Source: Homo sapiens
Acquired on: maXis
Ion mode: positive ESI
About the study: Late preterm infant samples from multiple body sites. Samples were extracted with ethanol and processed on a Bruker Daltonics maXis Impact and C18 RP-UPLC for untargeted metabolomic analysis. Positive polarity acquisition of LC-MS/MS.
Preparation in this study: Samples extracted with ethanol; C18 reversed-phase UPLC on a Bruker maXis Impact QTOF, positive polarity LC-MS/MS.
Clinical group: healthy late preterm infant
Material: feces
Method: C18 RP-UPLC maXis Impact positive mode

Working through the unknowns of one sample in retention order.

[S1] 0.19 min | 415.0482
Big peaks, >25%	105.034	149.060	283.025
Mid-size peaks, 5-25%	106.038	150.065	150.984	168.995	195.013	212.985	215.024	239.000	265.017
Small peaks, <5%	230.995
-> Likely inorganic or metal-containing ion. This scan alone may not settle the call. (p = 0.76)

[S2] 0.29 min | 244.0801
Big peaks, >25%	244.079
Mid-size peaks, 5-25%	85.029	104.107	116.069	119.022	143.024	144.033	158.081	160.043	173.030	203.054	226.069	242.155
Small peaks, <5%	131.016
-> Likely formula C8H15NO6 ([M+Na]+, ion C8H15NNaO6+). This scan alone may not settle the call. (p = 0.78).
Peaks: 244.079 C8H15NNaO6+ (precursor) | 226.069 C8H13NNaO5+ | 203.054 C6H12NaO6+ | 158.081 C7H12NO3+ | 104.107 C5H14NO+ | 85.029 C4H5O2+
Chance of each structure for C8H15NO6 [M+Na]+: N-acetylglucosamine, CC(=O)NC1C(O)OC(CO)C(O)C1O (7%) | N-Acetyl-D-Mannosamine, CC(=O)NC(C=O)C(O)C(O)C(O)CO (3%) | not listed (90%)

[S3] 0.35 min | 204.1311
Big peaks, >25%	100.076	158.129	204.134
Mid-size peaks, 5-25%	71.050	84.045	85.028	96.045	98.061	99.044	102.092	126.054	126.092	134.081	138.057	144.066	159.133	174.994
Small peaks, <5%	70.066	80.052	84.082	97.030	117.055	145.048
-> No annotation.

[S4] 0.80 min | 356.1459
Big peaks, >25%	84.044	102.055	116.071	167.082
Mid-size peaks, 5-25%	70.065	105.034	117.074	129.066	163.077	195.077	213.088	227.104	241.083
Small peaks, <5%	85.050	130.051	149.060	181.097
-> Likely formula C15H21N3O7 ([M+H]+, ion C15H22N3O7+). (p = 0.71).
Peaks: 241.083 C10H13N2O5+ | 227.104 C10H15N2O4+ | 213.088 C9H13N2O4+ | 195.077 C9H11N2O3+ | 167.082 C8H11N2O2+ | 163.077 C10H11O2+ | 129.066 C5H9N2O2+ | 116.071 C5H10NO2+ | 105.034 C7H5O+ | 102.055 C4H8NO2+ | 84.044 C4H6NO+ | 70.065 C4H8N+
Chance of each structure: Glu-Glu-Pro, NC(CCC(=O)O)C(=O)NC(CCC(=O)O)C(=O)N1CCCC1C(=O)O as [M+H-H2O]+ (18%) | O=C(O)CCC(NC(=O)C1CCC(=O)N1)C(=O)N1CCCC1C(=O)O as [M+H]+ (in silico) (13%) | not listed (69%)

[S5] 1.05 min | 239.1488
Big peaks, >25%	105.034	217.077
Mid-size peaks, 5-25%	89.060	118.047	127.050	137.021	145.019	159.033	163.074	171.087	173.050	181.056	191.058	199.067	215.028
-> Best ion formula, uncertain: C10H23O6+. This ion alone may not settle the call. (p = 0.85).
Peaks: 105.034 C7H5O+ | 89.060 C4H9O2+

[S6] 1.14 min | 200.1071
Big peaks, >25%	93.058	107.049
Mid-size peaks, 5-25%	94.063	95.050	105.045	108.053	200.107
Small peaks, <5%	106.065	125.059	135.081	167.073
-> Likely formula C13H13NO ([M+H]+, ion C13H14NO+). This scan alone may not settle the call. (p = 0.91).
Peaks: 200.107 C13H14NO+ (precursor) | 107.049 C7H7O+ | 106.065 C7H8N+ | 95.050 C6H7O+ | 93.058 C6H7N+•

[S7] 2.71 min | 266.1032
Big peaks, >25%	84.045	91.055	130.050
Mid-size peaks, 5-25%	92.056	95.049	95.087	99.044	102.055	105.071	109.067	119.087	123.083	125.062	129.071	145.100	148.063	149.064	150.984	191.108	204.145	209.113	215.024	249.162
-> [M+H]+ of C13H15NO5, probably N-Phenylacetylglutamic acid, O=C(O)CCC(NC(=O)Cc1ccccc1)C(=O)O. Class: Carboxylic acids and derivatives. (p = 0.81).
Peaks: 191.108 C12H15O2+ | 130.050 C5H8NO3+ | 129.071 C10H9+ | 119.087 C9H11+ | 105.071 C8H9+ | 102.055 C4H8NO2+ | 99.044 C5H7O2+ | 95.087 C7H11+ | 95.049 C6H7O+ | 91.055 C7H7+ benzyl/tropylium | 84.045 C4H6NO+
Chance of each structure for C13H15NO5 [M+H]+: N-Phenylacetylglutamic acid, O=C(O)CCC(NC(=O)Cc1ccccc1)C(=O)O (81%) | not listed (19%)

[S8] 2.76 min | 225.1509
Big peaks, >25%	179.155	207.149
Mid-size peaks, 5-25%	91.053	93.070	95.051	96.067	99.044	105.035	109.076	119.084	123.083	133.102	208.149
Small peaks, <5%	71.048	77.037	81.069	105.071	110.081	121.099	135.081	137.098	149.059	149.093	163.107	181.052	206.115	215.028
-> Fragments with one fitting formula: 133.102 C10H13+.

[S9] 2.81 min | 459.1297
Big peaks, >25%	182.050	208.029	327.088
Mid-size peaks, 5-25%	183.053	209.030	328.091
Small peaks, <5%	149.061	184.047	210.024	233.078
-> [M+H]+ of C16H22N6O8S, probably CSc1nc(NC(=O)NC(C(=O)O)C(C)O)c2ncn(C3OC(CO)C(O)C3O)c2n1. Class: Purine nucleosides. (p = 0.74).
Peaks: 327.088 C11H15N6O4S+ (*n1cnc2c(NC(=O)NC(C(=O)O)C(C)O)nc(SC)nc21) | 208.029 C7H6N5OS+ | 184.047 C5H6N5O3+ | 182.050 C6H8N5S+
Chance of each structure for C16H22N6O8S [M+H]+: CSc1nc(NC(=O)NC(C(=O)O)C(C)O)c2ncn(C3OC(CO)C(O)C3O)c2n1 (74%) | not listed (26%)

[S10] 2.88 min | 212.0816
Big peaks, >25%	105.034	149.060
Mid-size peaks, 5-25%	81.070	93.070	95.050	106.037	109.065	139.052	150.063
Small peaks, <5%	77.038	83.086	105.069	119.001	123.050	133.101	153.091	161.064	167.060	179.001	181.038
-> Fragments with one fitting formula: 93.070 C7H9+, 81.070 C6H9+.

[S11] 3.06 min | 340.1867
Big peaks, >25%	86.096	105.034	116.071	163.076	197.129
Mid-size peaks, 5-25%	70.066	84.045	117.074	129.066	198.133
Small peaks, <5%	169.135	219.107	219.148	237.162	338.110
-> Likely formula C16H25N3O5 ([M+H]+, ion C16H26N3O5+). (p = 0.75).
Peaks: 197.129 C10H17N2O2+ | 163.076 C10H11O2+ | 129.066 C5H9N2O2+ | 116.071 C5H10NO2+ | 105.034 C7H5O+ | 86.096 C5H12N+ | 84.045 C4H6NO+ | 70.066 C4H8N+
Chance of each structure for C16H25N3O5 [M+H]+: CCC(C)C(NC(=O)C1CCC(=O)N1)C(=O)N1CCCC1C(=O)O (33%) | CC(C)CC(NC(=O)C1CCC(=O)N1)C(=O)N1CCCC1C(=O)O (9%) | not listed (58%)

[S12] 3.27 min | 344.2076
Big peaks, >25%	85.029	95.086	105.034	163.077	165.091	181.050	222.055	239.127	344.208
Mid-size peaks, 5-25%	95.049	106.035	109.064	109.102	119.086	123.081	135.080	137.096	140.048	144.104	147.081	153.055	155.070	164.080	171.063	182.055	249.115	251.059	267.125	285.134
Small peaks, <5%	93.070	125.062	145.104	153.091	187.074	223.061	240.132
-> Best ion formula, uncertain: C17H30NO6+. (p = 0.56).
Peaks: 344.208 C17H30NO6+ (precursor) | 285.134 C14H21O6+ | 267.125 C14H19O5+ | 239.127 C13H19O4+ | 181.050 C9H9O4+ | 165.091 C10H13O2+ | 163.077 C10H11O2+ | 155.070 C8H11O3+ | 153.091 C9H13O2+ | 153.055 C8H9O3+ | 147.081 C10H11O+ | 140.048 C7H8O3+• | 137.096 C9H13O+ | 135.080 C9H11O+ | 123.081 C8H11O+ | 119.086 C9H11+ | 109.102 C8H13+ | 109.064 C7H9O+ | 105.034 C7H5O+ | 95.086 C7H11+ | 95.049 C6H7O+ | 93.070 C7H9+ | 85.029 C4H5O2+

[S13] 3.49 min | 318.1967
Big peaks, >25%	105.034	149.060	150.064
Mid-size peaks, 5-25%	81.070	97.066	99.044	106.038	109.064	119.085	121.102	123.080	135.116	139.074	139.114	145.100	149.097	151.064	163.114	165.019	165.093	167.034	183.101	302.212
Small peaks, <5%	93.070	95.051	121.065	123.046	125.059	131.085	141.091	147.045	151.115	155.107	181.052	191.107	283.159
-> Fragments with one fitting formula: 121.102 C9H13+, 97.066 C6H9O+, 81.070 C6H9+.

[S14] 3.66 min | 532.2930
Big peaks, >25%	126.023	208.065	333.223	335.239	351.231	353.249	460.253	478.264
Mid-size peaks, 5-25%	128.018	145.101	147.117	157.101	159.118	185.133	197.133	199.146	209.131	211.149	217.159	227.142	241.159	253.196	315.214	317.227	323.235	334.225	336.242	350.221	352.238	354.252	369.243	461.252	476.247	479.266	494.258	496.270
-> Likely formula C26H45NO8S ([M+H]+, ion C26H46NO8S+). Class: Steroids and steroid derivatives. This scan alone may not settle the call. (p = 0.89).
Peaks: 478.264 C26H40NO5S+ | 460.253 C26H38NO4S+ | 369.243 C24H33O3+ | 353.249 C24H33O2+ | 351.231 C24H31O2+ | 350.221 C16H32NO7+ | 335.239 C24H31O+ | 333.223 C24H29O+ | 317.227 C24H29+ | 253.196 C19H25+ | 241.159 C17H21O+ | 227.142 C16H19O+ | 217.159 C15H21O+ | 211.149 C16H19+ | 208.065 C7H14NO4S+ | 197.133 C15H17+ | 185.133 C14H17+ | 159.118 C12H15+ | 157.101 C12H13+ | 147.117 C11H15+ | 145.101 C11H13+ | 126.023 C2H8NO3S+
Chance of each structure for C26H45NO8S [M+H]+: CC(CCC(=O)NCCS(=O)(=O)O)C1CCC2C3C(O)CC4C(O)C(O)CCC4(C)C3CC(O)C12C (5%) | CC(CCC(=O)NCCS(=O)(=O)O)C1CCC2C3C(O)C(O)C4CC(O)CCC4(C)C3CC(O)C12C (in silico) (3%) | CC(CCC(=O)NCCS(=O)(=O)O)C1CCC2(O)C3C(O)CC4CC(O)CC(O)C4(C)C3CCC12C (3%) | not listed (89%)

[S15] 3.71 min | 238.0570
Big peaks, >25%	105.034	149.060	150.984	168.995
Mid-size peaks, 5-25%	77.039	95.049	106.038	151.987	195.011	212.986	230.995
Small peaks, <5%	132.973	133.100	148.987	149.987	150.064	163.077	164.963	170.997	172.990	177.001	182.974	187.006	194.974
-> Likely iron adduct ion: FeC7H20NO2S+. This scan alone may not settle the call. (p = 0.80)

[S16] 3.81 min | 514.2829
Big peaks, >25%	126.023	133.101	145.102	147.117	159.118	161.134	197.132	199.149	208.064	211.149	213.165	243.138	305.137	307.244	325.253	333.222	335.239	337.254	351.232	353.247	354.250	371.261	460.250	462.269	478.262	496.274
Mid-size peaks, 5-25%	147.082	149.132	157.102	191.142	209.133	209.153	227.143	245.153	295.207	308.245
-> Tentatively CC(CCC(=O)NCCS(=O)(=O)O)C1CCC2C3C(O)CC4CC(O)CCC4(C)C3CC(=O)C12C or a related isomer (C26H43NO7S, [M+H]+). Class: Steroids and steroid derivatives. (p = 0.60).
Peaks: 496.274 C26H42NO6S+ | 478.262 C26H40NO5S+ | 353.247 C24H33O2+ | 351.232 C24H31O2+ | 337.254 C24H33O+ | 335.239 C24H31O+ | 333.222 C24H29O+ | 325.253 C23H33O+ | 307.244 C23H31+ | 305.137 C17H21O5+ | 243.138 C16H19O2+ | 227.143 C16H19O+ | 213.165 C16H21+ | 211.149 C16H19+ | 209.153 C13H21O2+ | 209.133 C16H17+ | 208.064 C7H14NO4S+ | 199.149 C15H19+ | 197.132 C15H17+ | 191.142 C13H19O+ | 161.134 C12H17+ | 159.118 C12H15+ | 157.102 C12H13+ | 149.132 C11H17+ | 147.117 C11H15+ | 147.082 C10H11O+ | 145.102 C11H13+ | 133.101 C10H13+ | 126.023 C2H8NO3S+
Chance of each structure for C26H43NO7S [M+H]+: CC(CCC(=O)NCCS(=O)(=O)O)C1CCC2C3C(O)CC4CC(O)CCC4(C)C3CC(=O)C12C (24%) | CC(CCC(=O)NCCS(=O)(=O)O)C1CCC2C3C(O)C(=O)C4CC(O)CCC4(C)C3CCC12C (in silico) (3%) | not listed (73%)
